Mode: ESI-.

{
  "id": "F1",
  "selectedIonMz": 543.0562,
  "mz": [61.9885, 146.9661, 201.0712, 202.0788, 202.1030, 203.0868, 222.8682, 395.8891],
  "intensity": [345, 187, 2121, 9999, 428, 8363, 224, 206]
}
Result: Ranked ion formulas (unconfirmed): C20H19N2O14S-, score 0.15. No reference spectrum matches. RT = 0.3 min CE 40.

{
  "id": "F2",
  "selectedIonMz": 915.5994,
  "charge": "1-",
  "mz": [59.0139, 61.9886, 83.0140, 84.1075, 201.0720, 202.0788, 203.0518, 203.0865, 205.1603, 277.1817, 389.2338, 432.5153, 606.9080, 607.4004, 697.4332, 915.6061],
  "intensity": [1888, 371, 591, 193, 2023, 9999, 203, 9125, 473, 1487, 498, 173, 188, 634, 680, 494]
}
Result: Low-mass fragments fit 83.0140 C4H3O2-, 59.0139 C2H3O2-. Formula: undetermined. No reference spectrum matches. RT = 0.3 min CE 40.

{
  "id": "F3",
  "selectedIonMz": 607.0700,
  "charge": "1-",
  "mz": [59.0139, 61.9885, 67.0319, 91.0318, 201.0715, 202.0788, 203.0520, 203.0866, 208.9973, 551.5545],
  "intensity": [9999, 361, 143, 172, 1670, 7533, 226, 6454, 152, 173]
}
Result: Low-mass fragments fit 59.0139 C2H3O2-. Ranked ion formulas (unconfirmed): C16H25N4O17P2-, score 0.29. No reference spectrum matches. RT = 0.3 min CE 40.

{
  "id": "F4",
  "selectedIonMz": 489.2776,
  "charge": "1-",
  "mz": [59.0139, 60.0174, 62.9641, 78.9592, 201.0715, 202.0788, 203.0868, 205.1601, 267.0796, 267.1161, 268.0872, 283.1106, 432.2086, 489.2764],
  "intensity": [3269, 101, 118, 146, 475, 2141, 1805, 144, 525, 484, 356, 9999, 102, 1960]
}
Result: Ranked ion formulas (unconfirmed): C28H42O5P-, score 0.64. If right, neutral C28H43O5P, [M-H]-. Under C28H42O5P-: fragments: 283.1106 C14H20O4P-, 267.1161 C14H20O3P-, 267.0796 C13H16O4P-, 59.0139 C2H3O2-. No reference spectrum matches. RT = 0.3 min CE 40.

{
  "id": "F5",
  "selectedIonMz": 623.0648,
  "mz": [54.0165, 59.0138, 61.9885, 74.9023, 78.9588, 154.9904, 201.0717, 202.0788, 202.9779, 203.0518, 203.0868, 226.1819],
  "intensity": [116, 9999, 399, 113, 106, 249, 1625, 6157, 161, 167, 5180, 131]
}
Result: Low-mass fragments fit 59.0138 C2H3O2-. Ranked ion formulas (unconfirmed): C16H25N4O18P2-, score 0.30. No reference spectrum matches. RT = 0.3 min CE 40.

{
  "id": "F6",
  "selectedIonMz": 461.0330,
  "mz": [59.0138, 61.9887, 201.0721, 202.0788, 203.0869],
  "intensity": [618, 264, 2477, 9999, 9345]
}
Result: Likely copper adduct ion: CuC18H22O8S-. RT = 0.4 min CE 40.

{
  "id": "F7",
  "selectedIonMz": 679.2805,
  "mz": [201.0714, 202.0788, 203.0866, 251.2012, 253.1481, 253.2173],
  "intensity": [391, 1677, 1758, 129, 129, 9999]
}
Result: Ranked ion formulas (unconfirmed): C30H47O17-, score 0.38; C35H43N4O8S-, score 0.09. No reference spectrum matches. RT = 0.4 min CE 40.

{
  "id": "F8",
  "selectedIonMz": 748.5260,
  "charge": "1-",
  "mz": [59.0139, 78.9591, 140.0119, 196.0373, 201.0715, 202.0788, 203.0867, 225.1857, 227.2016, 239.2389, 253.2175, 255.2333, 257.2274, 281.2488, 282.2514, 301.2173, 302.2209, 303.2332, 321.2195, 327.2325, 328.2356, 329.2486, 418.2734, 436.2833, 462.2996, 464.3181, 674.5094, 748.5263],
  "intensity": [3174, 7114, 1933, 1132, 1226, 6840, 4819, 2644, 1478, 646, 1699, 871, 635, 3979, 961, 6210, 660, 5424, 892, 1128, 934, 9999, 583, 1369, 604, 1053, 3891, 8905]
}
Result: Low-mass fragments fit 59.0139 C2H3O2-. Formula: undetermined. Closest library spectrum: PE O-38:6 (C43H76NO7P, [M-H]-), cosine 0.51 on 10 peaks; too weak to name it. RT = 0.4 min CE 40.

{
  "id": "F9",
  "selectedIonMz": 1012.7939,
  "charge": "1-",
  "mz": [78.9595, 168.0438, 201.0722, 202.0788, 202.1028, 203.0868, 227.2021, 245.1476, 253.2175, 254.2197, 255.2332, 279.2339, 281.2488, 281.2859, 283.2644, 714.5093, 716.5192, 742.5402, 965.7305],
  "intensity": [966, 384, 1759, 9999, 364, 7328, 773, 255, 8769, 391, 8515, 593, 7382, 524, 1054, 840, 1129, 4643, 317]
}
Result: Best ion formula, uncertain: C58H111NO10P-. RT = 0.4 min CE 40.
Annotated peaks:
  78.9595 O3P-
  227.2021 C14H27O2-
  253.2175 C16H29O2-
  255.2332 C16H31O2-
  279.2339 C18H31O2-
  281.2488 C18H33O2-
  281.2859 C19H37O-
  283.2644 C18H35O2-
  714.5093 C39H73NO8P-
  742.5402 C41H77NO8P-

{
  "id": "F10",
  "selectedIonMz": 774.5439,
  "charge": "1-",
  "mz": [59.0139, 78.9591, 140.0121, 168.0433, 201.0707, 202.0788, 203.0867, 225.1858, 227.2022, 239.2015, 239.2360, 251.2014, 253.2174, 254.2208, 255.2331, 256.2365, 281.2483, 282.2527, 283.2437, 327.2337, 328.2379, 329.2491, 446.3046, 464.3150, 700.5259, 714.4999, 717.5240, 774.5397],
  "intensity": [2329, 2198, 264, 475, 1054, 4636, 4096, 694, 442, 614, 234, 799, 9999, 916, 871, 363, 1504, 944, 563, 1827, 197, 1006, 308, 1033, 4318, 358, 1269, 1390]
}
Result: Probably PE O-40:7, C45H78NO7P, as [M-H]-. RT = 0.4 min CE 40.
Annotated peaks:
  59.0139 C2H3O2-
  78.9591 O3P-
  168.0433 C4H11NO4P-
  225.1858 C14H25O2-
  227.2022 C14H27O2-
  239.2015 C15H27O2-
  251.2014 C16H27O2-
  253.2174 C16H29O2-
  255.2331 C16H31O2-
  281.2483 C18H33O2-
  283.2437 C21H31-
  327.2337 C22H31O2-
  329.2491 C22H33O2-
  464.3150 C23H47NO6P-
  717.5240 C43H74O6P-
  774.5397 C45H77NO7P- precursor

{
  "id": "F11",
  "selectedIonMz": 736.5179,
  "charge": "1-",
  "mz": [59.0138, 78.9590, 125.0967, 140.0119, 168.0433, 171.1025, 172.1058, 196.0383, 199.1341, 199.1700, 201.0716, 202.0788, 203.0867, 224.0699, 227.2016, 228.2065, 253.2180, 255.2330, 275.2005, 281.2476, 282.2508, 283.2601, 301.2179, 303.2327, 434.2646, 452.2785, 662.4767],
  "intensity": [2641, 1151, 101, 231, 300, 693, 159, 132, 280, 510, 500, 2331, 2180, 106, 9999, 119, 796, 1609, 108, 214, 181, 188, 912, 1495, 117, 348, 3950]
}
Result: Low-mass fragments fit 171.1025 C9H15O3-, 59.0138 C2H3O2-. Formula: undetermined. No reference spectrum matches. RT = 0.4 min CE 40.

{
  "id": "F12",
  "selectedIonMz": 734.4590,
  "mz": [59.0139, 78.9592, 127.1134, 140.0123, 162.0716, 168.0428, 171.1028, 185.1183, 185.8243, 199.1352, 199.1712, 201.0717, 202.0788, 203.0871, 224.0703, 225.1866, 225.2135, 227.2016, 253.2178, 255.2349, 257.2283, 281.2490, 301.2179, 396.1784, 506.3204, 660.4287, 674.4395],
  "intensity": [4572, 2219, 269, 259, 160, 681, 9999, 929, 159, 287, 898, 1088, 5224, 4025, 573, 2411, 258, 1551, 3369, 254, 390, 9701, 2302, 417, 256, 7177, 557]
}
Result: Low-mass fragments fit 171.1028 C9H15O3-, 59.0139 C2H3O2-. Formula: undetermined. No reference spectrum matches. RT = 0.4 min CE 40.

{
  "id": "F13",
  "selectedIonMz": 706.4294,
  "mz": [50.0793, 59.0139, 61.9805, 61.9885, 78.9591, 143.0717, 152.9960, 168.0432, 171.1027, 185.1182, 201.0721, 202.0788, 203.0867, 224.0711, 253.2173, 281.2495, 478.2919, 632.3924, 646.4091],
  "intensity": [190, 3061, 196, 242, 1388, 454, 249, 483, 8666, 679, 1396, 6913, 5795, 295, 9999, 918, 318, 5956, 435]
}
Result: Low-mass fragments fit 171.1027 C9H15O3-, 59.0139 C2H3O2-. Formula: undetermined. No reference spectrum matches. RT = 0.4 min CE 40.

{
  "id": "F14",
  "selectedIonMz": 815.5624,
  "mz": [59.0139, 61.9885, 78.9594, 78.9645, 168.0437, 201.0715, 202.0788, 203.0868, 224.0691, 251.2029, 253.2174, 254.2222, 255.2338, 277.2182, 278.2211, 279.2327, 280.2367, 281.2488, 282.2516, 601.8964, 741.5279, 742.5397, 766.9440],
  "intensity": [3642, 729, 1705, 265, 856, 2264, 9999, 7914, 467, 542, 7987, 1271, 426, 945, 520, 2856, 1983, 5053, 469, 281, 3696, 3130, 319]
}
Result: Lipid PC 34:3 (C42H78NO8P, [M+CH3COO]-); chains and positions are not fixed. What was isolated is the M+1 isotope of that ion. RT = 0.4 min CE 40.

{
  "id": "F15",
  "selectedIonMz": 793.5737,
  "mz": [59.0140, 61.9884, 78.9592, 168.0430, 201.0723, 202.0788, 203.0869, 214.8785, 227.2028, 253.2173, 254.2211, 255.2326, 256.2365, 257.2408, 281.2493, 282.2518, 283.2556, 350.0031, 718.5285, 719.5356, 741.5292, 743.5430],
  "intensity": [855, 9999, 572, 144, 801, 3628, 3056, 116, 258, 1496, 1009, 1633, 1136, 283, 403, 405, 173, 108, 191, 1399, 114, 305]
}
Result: Best ion formula, uncertain: C41H82N2O10P-. This ion alone may not settle the call. The spectrum may be mixed. RT = 0.5 min CE 40.
Annotated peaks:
  59.0140 C2H3O2-
  78.9592 O3P-
  253.2173 C16H29O2-
  255.2326 C16H31O2-
  281.2493 C18H33O2-
  719.5356 C38H76N2O8P-

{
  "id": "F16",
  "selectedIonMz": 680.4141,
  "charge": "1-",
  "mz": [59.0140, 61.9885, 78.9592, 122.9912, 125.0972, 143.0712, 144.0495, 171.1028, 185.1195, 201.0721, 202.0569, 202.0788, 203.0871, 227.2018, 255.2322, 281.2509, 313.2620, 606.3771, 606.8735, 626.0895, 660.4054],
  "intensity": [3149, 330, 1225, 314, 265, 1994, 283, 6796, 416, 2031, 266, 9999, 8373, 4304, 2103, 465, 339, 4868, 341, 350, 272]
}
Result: Low-mass fragments fit 171.1028 C9H15O3-, 143.0712 C7H11O3-, 59.0140 C2H3O2-. Formula: undetermined. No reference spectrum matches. RT = 0.5 min CE 40.

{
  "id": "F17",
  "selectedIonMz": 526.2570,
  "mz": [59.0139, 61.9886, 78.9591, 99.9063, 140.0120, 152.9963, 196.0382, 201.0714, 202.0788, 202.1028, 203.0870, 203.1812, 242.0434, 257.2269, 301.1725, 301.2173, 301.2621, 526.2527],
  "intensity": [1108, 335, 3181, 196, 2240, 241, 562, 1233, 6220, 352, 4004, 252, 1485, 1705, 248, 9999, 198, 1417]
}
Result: Ion C26H41NO8P-, likely [M-H]- of C26H42NO8P; structure open. RT = 0.5 min CE 40.
Annotated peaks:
  59.0139 C2H3O2-
  78.9591 O3P-
  140.0120 C2H7NO4P-
  196.0382 C5H11NO5P-
  242.0434 C6H13NO7P-
  257.2269 C19H29-
  301.2173 C20H29O2-
  526.2527 C26H41NO8P- precursor
Candidates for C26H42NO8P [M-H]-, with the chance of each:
  CCC=CCC=CCC=CCC=CCC=CCCCC(=O)OC(COC=O)COP(=O)(O)OCCN (in silico), p=0.09
  CCC=CCC=CCC=CCC=CCC=CCCCC(=O)OCC(COP(=O)(O)OCCN)OC=O (in silico), p=0.07
  other, p=0.84

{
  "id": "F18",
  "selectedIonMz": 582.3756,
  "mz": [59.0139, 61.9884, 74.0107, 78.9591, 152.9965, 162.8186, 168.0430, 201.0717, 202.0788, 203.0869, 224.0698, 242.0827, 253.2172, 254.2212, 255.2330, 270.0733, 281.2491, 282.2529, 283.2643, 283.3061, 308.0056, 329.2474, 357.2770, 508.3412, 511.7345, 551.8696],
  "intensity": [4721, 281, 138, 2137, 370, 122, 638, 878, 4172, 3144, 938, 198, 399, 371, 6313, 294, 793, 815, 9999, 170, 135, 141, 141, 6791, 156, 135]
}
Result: A weak lead: LPC 18:0, C26H54NO7P, [M+CH3COO]-. RT = 0.5 min CE 40.
Annotated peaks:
  59.0139 C2H3O2-
  78.9591 O3P-
  168.0430 C4H11NO4P-
  224.0698 C7H15NO5P-
  255.2330 C16H31O2-
  281.2491 C18H33O2-
  283.2643 C18H35O2-
  508.3412 C25H51NO7P-

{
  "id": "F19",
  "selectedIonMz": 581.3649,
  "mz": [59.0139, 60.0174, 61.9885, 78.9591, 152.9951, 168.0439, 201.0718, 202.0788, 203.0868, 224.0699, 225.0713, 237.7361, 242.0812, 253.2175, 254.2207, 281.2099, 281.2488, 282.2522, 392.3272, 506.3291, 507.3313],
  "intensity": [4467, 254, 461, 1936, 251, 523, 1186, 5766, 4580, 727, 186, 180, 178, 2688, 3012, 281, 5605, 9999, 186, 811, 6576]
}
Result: Best ion formula, uncertain: C28H55NO9P-. What was isolated is the M+1 isotope of that ion. RT = 0.5 min CE 40.

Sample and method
Acquired on: Thermo Orbitrap Exploris 120
Sample: run type: pooled QC; material: Tumor cells; chromatography: HILIC; Atlantis Premier BEH Z-HILIC Column (2.1 × 100 mm, 1.7 μm)
Data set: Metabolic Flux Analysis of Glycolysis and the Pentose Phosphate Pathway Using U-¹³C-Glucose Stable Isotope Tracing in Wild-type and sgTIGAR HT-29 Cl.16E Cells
